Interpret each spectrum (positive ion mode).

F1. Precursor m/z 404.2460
67.0546 105 C5H7+
81.0701 213 C6H9+
83.0856 96 C6H11+
93.0697 189 C7H9+
95.0855 161 C7H11+
109.1012 93 C8H13+
121.1012 259 C9H13+
126.0219 999 C2H8NO3S+
135.1167 233 C10H15+
137.1324 93 C10H17+
177.1636 75 C13H21+
219.2119 154
237.2209 173 C16H29O+
404.2504 99 precursor
Result: Tentatively the lipid FA 18:2;O amide of taurine (C20H37NO5S, [M+H]+). (p = 0.73). Eluted at 291 s.

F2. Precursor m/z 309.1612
91.0542 215 C7H7+
105.0699 193 C8H9+
117.0698 695 C9H9+
119.0855 218 C9H11+
129.0698 199 C10H9+
131.0855 547 C10H11+
145.1012 551 C11H13+
159.1168 792 C12H15+
171.1168 487 C13H15+
173.1325 351 C13H17+
237.1638 194 C18H21+
255.1742 177 C18H23O+
273.1848 999 C18H25O2+
309.1617 748 precursor
Result: Tentative composition C18H26ClO2+. (p = 0.69). Eluted at 315 s.

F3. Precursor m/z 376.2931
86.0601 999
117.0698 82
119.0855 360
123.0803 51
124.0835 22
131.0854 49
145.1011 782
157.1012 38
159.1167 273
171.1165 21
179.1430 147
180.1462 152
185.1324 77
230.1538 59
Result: Small ions: 159.1167 C12H15+, 145.1011 C11H13+, 123.0803 C8H11O+, 119.0855 C9H11+, 117.0698 C9H9+, 86.0601 C4H8NO+. Eluted at 443 s.

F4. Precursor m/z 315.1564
81.0699 209 C6H9+
91.0542 287 C7H7+
93.0698 177 C7H9+
105.0697 255 C8H9+
109.0646 804 C7H9O+
119.0855 183 C9H11+
129.0697 179 C10H9+
131.0853 302 C10H11+
169.1005 206 C13H13+
173.0961 174 C12H13O+
199.1117 185 C14H15O+
279.1747 188
297.1846 503
315.1561 999 precursor
Result: Tentative composition C17H24NaO4+. This scan alone may not settle the call. (p = 0.88). Eluted at 286 s.
Chance of each structure for C17H24O4 [M+Na]+: isotrichodermin, CC(=O)OC1CC2(C)C3(C)CCC(C)=CC3OC1C21CO1: 14%; CC(=O)OC1CC2C(C)CCC3C(C)C(=O)OC23C=C1C: 4%; other: 82%

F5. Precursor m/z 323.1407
67.0545 258 C5H7+
79.0543 316 C6H7+
81.0700 999 C6H9+
91.0544 290 C7H7+
93.0700 353 C7H9+
107.0856 271 C8H11+
109.0648 928 C7H9O+
127.0758 228 C7H11O2+
131.0854 614 C10H11+
133.1010 290 C10H13+
135.0803 315 C9H11O+
137.0597 604 C8H9O2+
173.0960 251 C12H13O+
323.1406 281 precursor
Result: Tentative composition C19H24KO2+. Another ion of the same compound would help confirm this. (p = 0.56). Eluted at 257 s.

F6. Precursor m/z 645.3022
67.0544 245 C5H7+
81.0699 272 C6H9+
93.0698 272 C7H9+
95.0853 261 C7H11+
98.9841 364 H4O4P+
105.0698 218 C8H9+
119.0853 229 C9H11+
129.0548 255 C6H9O3+
131.0852 260 C10H11+
171.1164 238 C13H15+
269.2255 293 C20H29+
293.2261 358 C22H29+
311.2363 305 C22H31O+
385.2730 999 C25H37O3+
Result: Tentatively the lipid LPI 22:6 (C31H49O12P, [M+H]+). (p = 0.67). Eluted at 346 s.

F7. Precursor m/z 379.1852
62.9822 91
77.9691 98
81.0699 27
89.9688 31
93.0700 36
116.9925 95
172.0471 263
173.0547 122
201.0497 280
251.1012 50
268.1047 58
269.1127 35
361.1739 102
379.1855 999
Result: Mass differences fit H2O to 361.1739. Small ions: 93.0700 C7H9+, 81.0699 C6H9+. Eluted at 302 s.

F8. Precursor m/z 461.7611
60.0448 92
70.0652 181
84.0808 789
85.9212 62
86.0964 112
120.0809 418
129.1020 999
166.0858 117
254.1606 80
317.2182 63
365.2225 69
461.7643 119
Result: Small ions: 129.1020 C6H13N2O+, 120.0809 C8H10N+, 86.0964 C5H12N+, 84.0808 C5H10N+, 70.0652 C4H8N+, 60.0448 C2H6NO+. Eluted at 191 s.

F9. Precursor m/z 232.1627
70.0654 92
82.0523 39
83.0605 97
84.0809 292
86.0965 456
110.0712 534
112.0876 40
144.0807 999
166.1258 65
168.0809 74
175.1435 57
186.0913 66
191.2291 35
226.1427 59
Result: Unknown. Eluted at 148 s.

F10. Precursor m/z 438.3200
60.0812 163 C3H10N+
67.0547 71 C5H7+
69.0702 50 C5H9+
79.0546 69 C6H7+
81.0701 90 C6H9+
85.0285 565 C4H5O2+
93.0696 68 C7H9+
95.0855 65 C7H11+
107.0105 82 C4H4NaO2+
133.1012 69 C10H13+
168.0786 61
295.2247 162 C16H32NaO3+
379.2456 999 C20H36NaO5+
438.3212 562 precursor
Result: Tentative composition C23H45NNaO5+. Another ion of the same compound would help confirm this. (p = 0.59). Eluted at 315 s.

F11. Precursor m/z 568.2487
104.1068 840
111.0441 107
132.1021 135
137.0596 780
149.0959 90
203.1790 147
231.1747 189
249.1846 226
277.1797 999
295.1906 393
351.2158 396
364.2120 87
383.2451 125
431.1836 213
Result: Small ions: 149.0959 C10H13O+, 137.0596 C8H9O2+, 132.1021 C6H14NO2+, 111.0441 C6H7O2+, 104.1068 C5H14NO+. Eluted at 269 s.

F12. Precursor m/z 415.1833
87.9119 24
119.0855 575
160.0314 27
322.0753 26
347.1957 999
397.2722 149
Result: Small ions: 119.0855 C9H11+. Candidate ion formulas, none certain: C20H28N2NaO6+, score 0.11. Eluted at 449 s.

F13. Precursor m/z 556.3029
67.0546 39
70.0290 42 C3H4NO+
81.0701 41 C6H9+
88.0393 999 C3H6NO2+
98.9842 38
104.1068 31
105.0698 41 C8H9+
119.0856 45 C9H11+
121.1013 37
135.1166 32
155.0105 107 C3H8O5P+
168.0785 172 C5H15NO3P+
297.2580 48 C22H33+
315.2686 83 C22H35O+
Result: Tentative composition C28H47NO8P+. Another ion of the same compound would help confirm this. (p = 0.84). Eluted at 384 s.

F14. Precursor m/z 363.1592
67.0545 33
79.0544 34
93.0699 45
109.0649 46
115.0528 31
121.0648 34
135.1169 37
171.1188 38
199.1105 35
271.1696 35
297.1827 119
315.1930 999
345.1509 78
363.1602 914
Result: The ion is C23H23O4+. This scan alone may not settle the call. Some main peaks are unassigned, so the spectrum may be mixed. Eluted at 265 s.

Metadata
Source given for the study: environmental samples
Acquired on: Q Exactive
Preparation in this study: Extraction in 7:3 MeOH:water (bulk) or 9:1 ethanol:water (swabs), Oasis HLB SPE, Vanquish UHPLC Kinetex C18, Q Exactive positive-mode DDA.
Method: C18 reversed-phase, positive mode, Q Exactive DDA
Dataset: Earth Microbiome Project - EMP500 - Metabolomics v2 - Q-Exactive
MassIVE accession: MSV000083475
